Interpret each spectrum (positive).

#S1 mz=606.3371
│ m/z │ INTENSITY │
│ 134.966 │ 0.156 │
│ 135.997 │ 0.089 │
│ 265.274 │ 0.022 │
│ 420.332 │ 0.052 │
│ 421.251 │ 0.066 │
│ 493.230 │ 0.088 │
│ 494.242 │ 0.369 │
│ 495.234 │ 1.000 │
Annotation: Best ion formula, uncertain: C36H46NO7+. The selected precursor is its M+2 isotope peak. Retention time: 265 s.

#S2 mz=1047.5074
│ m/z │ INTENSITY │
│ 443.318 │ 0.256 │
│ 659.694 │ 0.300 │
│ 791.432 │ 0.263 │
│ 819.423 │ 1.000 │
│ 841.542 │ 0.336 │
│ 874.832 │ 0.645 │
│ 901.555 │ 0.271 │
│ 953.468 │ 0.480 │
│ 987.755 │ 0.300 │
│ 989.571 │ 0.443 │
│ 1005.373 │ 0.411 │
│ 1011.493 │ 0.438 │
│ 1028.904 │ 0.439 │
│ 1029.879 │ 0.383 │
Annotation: Best ion formula, uncertain: C50H79O23+. Retention time: 304 s.

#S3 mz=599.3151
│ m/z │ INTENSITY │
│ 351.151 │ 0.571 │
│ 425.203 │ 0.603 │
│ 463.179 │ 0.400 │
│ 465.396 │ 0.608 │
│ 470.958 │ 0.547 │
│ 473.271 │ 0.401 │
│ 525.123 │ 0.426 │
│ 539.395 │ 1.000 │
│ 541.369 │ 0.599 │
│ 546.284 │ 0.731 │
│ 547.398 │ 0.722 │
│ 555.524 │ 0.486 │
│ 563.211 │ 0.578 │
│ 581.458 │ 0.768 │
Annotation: Best ion formula, uncertain: C36H43N2O6+. Another ion of the same compound would help confirm this. Much of the strong signal is not assigned to this ion. Retention time: 284 s.

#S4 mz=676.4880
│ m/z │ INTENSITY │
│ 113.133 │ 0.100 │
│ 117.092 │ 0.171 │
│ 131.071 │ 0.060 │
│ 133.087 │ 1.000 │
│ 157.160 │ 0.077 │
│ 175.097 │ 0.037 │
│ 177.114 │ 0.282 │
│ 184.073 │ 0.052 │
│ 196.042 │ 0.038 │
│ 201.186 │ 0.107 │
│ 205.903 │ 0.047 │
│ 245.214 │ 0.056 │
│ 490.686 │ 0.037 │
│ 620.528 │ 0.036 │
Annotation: [M+NH4]+ of C32H66O13; best candidate, uncertain: CCCCCCCCOCCOCCOCCOCCOCCOCCOCCOCCOCCOCCOCCOCCO. Estimated probability 0.61. Retention time: 261 s.
Assigned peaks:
- 113.133 C8H17+
- 117.092 C6H13O2+
- 131.071 C6H11O3+
- 133.087 C6H13O3+
- 157.160 C10H21O+
- 177.114 C8H17O4+
- 201.186 C12H25O2+
Candidates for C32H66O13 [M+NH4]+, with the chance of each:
- CCCCCCCCOCCOCCOCCOCCOCCOCCOCCOCCOCCOCCOCCOCCO (0.61)
- none of these (0.39)

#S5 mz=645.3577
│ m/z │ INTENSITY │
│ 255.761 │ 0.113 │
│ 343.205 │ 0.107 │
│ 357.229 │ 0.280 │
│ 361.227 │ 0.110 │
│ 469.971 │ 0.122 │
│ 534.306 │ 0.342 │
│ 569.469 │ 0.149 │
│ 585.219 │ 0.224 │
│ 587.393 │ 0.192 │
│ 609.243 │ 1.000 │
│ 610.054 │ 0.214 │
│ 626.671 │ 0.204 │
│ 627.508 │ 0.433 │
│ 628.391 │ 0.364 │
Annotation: Ion formula C38H49N2O7+; adduct and structure open. Another ion of the same compound would help confirm this. Much of the strong signal is not assigned to this ion. Retention time: 263 s.

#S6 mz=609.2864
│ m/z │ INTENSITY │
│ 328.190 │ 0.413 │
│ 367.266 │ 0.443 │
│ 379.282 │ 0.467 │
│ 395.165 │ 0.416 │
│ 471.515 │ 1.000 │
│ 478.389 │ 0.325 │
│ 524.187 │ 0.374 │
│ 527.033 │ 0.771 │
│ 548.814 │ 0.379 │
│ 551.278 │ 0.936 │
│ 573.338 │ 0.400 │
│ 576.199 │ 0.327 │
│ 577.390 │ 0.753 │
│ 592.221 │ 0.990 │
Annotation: Ion formula C36H42NaO7+; adduct and structure open. Another ion of the same compound would help confirm this. Much of the strong signal is not assigned to this ion. Retention time: 271 s.

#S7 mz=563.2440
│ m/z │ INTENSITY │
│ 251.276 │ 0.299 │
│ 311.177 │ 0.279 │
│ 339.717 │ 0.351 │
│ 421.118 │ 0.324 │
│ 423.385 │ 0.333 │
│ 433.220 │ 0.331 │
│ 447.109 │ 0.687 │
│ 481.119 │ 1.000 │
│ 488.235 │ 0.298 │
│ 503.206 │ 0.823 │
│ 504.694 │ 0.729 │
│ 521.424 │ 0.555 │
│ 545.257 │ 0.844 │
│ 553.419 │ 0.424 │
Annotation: Best ion formula, uncertain: C34H36NaO6+. Another ion of the same compound would help confirm this. Much of the strong signal is not assigned to this ion. Retention time: 285 s.

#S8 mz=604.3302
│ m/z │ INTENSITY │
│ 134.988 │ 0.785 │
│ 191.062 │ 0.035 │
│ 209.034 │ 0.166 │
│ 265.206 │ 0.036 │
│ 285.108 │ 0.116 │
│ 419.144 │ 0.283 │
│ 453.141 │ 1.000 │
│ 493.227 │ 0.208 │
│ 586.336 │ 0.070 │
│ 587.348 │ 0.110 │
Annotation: Ion formula C36H46NO7+; adduct and structure open. A better scan would help confirm this. Much of the strong signal is not assigned to this ion. Retention time: 310 s.

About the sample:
Organism: Homo sapiens
MS platform: LTQ Orbitrap Velos
Treatment: viral protein NSP7 plasmid
Strain: HEK293T
Time: 48 h
Material: cells
Dataset: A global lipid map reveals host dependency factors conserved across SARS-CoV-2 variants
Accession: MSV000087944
